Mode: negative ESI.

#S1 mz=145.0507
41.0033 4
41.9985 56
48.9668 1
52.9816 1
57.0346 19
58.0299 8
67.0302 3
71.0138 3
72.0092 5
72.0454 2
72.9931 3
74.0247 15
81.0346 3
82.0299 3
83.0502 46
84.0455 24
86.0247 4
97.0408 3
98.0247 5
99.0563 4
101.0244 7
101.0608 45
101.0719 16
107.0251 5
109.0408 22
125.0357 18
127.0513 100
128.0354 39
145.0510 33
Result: Ion formula C6H9O4-; adduct and structure open. Some main peaks are unassigned, so the spectrum may be mixed. The spectrum may be mixed. RT = 6.9 min Energy setting: 77.

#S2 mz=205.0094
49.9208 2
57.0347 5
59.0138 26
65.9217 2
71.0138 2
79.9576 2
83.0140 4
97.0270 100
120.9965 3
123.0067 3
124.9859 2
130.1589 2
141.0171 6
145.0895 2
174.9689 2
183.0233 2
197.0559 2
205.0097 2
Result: No confident formula. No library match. RT = 6.9 min Energy setting: 77.

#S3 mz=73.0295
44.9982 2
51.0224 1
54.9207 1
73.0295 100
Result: Ion formula C3H5O2-; adduct and structure open. RT = 6.9 min Energy setting: 77.
Fragment ions: 44.9982: CHO2- loss of C2H4; 73.0295: C3H5O2- precursor
Possible structures for C3H6O2 [M-H]- (probability): propionate, CCC(=O)O 28%; none of these 72%

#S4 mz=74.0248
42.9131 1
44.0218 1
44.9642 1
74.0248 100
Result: Ion formula C2H4NO2-; adduct and structure open. Possibly formed in the source. RT = 6.9 min Energy setting: 77.

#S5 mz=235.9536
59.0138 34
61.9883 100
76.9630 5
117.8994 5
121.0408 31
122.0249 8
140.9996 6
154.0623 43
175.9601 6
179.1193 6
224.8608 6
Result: No confident formula. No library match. RT = 7.0 min Energy setting: 77.

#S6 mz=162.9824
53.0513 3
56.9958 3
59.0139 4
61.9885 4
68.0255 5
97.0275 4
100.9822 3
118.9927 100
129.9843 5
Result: [M-H]- of C3HF5O2; probably PFPrA, O=C(O)C(F)(F)C(F)(F)F or a near isomer. RT = 7.0 min Energy setting: 77.
Fragment ions: 118.9927: C2F5- loss of CO2
Possible structures for C3HF5O2 [M-H]- (probability): PFPrA, O=C(O)C(F)(F)C(F)(F)F 42%; none of these 58%

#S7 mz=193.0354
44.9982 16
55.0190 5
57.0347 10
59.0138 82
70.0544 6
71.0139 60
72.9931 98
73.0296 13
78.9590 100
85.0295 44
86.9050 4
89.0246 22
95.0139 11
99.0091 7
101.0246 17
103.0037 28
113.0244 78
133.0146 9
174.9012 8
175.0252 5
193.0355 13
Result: Ion formula C6H9O7-; adduct and structure open. RT = 7.0 min Energy setting: 77.
Fragment ions: 44.9982: CHO2-; 55.0190: C3H3O-; 57.0347: C3H5O-; 59.0138: C2H3O2-; 71.0139: C3H3O2-; 72.9931: C2HO3-; 73.0296: C3H5O2-; 85.0295: C4H5O2-; 89.0246: C3H5O3-; 95.0139: C5H3O2- loss of CH6O5; 99.0091: C4H3O3- loss of C2H6O4; 101.0246: C4H5O3- loss of C2H4O4; 103.0037: C3H3O4- loss of C3H6O3; 113.0244: C5H5O3- loss of CH4O4; 133.0146: C4H5O5- loss of C2H4O2; 175.0252: C6H7O6- loss of H2O; 193.0355: C6H9O7- precursor

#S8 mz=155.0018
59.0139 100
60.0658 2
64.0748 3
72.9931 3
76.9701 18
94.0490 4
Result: Reads as inorganic or metal-containing ion. A better scan would help confirm this. RT = 7.0 min Energy setting: 77.

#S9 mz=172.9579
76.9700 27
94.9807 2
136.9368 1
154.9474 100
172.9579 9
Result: Reads as inorganic or metal-containing ion. RT = 7.0 min Energy setting: 77.

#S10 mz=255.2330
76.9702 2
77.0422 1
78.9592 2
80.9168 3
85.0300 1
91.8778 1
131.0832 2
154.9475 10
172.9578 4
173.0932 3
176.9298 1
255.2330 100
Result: Tentative composition C16H31O2-. RT = 7.0 min Energy setting: 77.

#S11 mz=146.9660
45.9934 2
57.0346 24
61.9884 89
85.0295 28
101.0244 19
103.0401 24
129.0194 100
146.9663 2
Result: No confident formula. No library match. The spectrum may be mixed. RT = 7.0 min Energy setting: 77.

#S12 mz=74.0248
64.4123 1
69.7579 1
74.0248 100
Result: Ion formula C2H4NO2-; adduct and structure open. A better scan would help confirm this. RT = 7.0 min Energy setting: 77.

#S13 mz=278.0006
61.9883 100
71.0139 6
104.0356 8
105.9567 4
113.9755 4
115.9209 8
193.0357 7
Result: By mass alone: 71.0139 C3H3O2-. Tentative formulas, best first: C7H9N3O5PS- 0.32; C8H9ClN3O4S- 0.17. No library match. RT = 7.0 min Energy setting: 77.

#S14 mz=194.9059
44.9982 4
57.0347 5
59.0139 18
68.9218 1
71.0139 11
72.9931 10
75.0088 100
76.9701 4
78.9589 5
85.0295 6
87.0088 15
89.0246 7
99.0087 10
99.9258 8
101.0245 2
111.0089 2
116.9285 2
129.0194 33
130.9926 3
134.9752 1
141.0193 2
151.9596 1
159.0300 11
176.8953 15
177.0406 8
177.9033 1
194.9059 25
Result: Reads as inorganic or metal-containing ion. A better scan would help confirm this. The spectrum may be mixed. RT = 7.1 min Energy setting: 77.

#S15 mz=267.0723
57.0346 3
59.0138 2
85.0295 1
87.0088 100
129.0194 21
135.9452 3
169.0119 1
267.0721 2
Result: [M-H]- of C9H16O9; best candidate, uncertain: deamino-beta-neuraminic acid, O=C(O)C1(O)CC(O)C(O)C(C(O)C(O)CO)O1. RT = 7.1 min Energy setting: 77.
Fragment ions: 87.0088: C3H3O3-; 129.0194: C5H5O4-; 267.0721: C9H15O9- precursor
Possible structures for C9H16O9 [M-H]- (probability): deamino-beta-neuraminic acid, O=C(O)C1(O)CC(O)C(O)C(C(O)C(O)CO)O1 63%; siaX, O=C(O)C(=O)CC(O)C(O)C(O)C(O)C(O)CO 18%; none of these 19%

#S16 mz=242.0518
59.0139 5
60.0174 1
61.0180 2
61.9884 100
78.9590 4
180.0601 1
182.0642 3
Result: Tentative composition C6H12NO9-. RT = 7.1 min Energy setting: 77.
Fragment ions: 59.0139: C2H3O2-

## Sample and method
Species: Mus musculus
MS platform: Thermo orbitrap exploris 240
Run details: treatment: unlabeled BCAA; genotype: control (empty vector); material: differentiated brown adipocytes; chromatography: HILIC; ACQUITY UPLC BEH Amide (100 × 2.1mm, 1.7um)
Title: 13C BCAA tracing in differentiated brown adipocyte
